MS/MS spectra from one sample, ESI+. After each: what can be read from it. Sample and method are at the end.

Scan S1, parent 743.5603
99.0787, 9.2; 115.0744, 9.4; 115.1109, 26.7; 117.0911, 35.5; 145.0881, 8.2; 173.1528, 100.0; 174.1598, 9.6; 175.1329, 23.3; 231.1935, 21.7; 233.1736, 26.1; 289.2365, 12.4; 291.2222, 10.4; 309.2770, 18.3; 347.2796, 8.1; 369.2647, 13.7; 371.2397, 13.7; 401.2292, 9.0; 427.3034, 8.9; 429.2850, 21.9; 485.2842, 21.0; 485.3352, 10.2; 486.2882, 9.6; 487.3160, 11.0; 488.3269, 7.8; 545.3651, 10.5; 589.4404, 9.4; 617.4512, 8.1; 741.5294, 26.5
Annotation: Fragments with one fitting formula: 174.1598 C8H20N3O+. Eluted at 555 s.

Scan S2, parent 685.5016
281.2492, 4.1 [C18H33O2+]; 399.2170, 6.2 [C22H32NaO5+]; 401.2298, 100.0 [C22H34NaO5+]; 402.2335, 25.1; 403.2405, 9.9; 529.4258, 4.8; 682.5339, 7.0; 683.4924, 7.1; 683.5499, 7.2; 685.5013, 38.7 [C40H70NaO7+ (precursor)]
Annotation: Tentative composition C40H70NaO7+. Confidence 0.64. Eluted at 564 s.

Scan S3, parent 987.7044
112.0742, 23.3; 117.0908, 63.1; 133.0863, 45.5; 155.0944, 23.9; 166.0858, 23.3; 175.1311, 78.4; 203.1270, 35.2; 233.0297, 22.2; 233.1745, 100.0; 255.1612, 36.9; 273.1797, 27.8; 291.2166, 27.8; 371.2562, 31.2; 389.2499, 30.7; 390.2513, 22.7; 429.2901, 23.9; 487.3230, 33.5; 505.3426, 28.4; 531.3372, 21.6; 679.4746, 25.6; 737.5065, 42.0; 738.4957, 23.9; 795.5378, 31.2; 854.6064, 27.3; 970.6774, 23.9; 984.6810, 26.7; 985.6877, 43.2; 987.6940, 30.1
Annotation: Losses from the precursor: NH3 to 970.6774. Fragments with one fitting formula: 133.0863 C6H13O3+. Possible markers: 133.0863 (polyethylene glycol unit). Eluted at 573 s.

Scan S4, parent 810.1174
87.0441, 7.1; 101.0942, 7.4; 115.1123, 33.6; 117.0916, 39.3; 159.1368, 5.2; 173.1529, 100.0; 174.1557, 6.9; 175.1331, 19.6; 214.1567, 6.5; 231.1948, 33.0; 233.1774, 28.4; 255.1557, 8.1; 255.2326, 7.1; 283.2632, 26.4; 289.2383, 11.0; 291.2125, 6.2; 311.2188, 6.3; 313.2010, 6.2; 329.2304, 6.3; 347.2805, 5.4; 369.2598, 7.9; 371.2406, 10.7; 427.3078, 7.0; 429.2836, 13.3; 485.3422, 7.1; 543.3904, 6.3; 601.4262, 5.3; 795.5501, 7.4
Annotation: Fragments with one fitting formula: 117.0916 C6H13O2+, 115.1123 C7H15O+, 87.0441 C4H7O2+. Eluted at 576 s.

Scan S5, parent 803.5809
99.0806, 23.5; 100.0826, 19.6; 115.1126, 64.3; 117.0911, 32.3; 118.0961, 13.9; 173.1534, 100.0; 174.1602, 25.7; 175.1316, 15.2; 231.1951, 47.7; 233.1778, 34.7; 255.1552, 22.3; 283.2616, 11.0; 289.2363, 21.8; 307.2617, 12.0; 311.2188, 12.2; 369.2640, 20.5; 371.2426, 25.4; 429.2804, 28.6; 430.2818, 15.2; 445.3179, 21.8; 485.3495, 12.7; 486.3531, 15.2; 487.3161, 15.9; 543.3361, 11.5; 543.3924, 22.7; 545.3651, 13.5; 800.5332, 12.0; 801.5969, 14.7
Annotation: Fragments with one fitting formula: 174.1602 C8H20N3O+, 115.1126 C7H15O+. Eluted at 577 s.

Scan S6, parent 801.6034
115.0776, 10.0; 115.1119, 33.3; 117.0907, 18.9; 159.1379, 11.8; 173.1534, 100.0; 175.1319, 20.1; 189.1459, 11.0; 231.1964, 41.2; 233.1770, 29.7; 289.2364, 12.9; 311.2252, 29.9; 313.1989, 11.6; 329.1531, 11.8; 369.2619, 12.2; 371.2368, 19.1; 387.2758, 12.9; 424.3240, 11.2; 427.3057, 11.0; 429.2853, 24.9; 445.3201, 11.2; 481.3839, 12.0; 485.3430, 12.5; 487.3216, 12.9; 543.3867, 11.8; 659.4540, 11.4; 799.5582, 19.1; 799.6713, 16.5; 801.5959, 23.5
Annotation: Unassigned. Eluted at 578 s.

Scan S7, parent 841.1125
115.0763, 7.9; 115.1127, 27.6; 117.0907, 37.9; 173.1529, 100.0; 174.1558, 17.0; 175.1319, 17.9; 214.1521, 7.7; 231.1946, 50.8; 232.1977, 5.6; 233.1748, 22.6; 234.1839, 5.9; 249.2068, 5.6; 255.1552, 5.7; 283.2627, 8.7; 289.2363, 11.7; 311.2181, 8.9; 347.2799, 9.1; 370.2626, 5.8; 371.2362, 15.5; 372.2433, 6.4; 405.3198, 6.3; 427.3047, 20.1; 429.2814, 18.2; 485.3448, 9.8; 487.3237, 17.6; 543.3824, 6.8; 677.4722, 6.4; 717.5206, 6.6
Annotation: Fragments with one fitting formula: 115.1127 C7H15O+, 115.0763 C6H11O2+. Eluted at 587 s.

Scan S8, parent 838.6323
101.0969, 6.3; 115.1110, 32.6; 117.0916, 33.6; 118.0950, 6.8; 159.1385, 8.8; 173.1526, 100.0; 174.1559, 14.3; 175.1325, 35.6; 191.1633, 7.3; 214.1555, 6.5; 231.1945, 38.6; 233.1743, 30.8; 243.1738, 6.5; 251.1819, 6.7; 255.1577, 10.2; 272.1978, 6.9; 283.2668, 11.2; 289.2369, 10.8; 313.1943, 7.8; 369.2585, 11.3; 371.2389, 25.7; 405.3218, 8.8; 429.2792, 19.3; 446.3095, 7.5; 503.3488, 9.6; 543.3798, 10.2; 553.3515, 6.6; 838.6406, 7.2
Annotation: Fragments with one fitting formula: 159.1385 C9H19O2+, 117.0916 C6H13O2+, 101.0969 C6H13O+. Eluted at 587 s.

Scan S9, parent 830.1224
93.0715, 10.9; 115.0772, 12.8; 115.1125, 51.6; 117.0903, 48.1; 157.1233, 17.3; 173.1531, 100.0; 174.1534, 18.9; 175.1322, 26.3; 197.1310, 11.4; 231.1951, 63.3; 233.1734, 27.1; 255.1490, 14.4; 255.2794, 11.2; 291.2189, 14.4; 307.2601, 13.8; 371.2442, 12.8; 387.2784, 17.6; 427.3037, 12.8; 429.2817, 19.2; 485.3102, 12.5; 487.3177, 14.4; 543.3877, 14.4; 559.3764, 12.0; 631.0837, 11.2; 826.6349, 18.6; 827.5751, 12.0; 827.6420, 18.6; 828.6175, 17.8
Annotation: Fragments with one fitting formula: 157.1233 C9H17O2+, 115.1125 C7H15O+. Eluted at 591 s.

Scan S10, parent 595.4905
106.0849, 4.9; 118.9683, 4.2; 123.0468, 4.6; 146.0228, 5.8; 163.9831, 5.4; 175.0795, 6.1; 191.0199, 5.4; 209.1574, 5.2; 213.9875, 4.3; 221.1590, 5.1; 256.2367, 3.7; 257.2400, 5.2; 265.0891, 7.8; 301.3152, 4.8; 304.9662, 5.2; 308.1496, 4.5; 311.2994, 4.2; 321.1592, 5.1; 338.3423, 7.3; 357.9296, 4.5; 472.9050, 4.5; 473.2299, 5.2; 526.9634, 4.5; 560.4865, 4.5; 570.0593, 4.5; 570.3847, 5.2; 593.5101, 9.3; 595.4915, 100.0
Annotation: Tentative composition C34H68NaO6+. This ion alone may not settle the call. Eluted at 595 s.

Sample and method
Organism or sample type: Homo sapiens
Acquired on: maXis
Sample: extract: methanol 100%; material: hand skin swab; method: reverse phase C18, ESI positive, maXis Impact HD; side: Left; time: lab visit; treatment: immunosuppressant therapy after organ transplant; clinical group: transplant recipients, chronic illness
Study: ImmunosuppressantStudy Skin mzXML PUBLIC
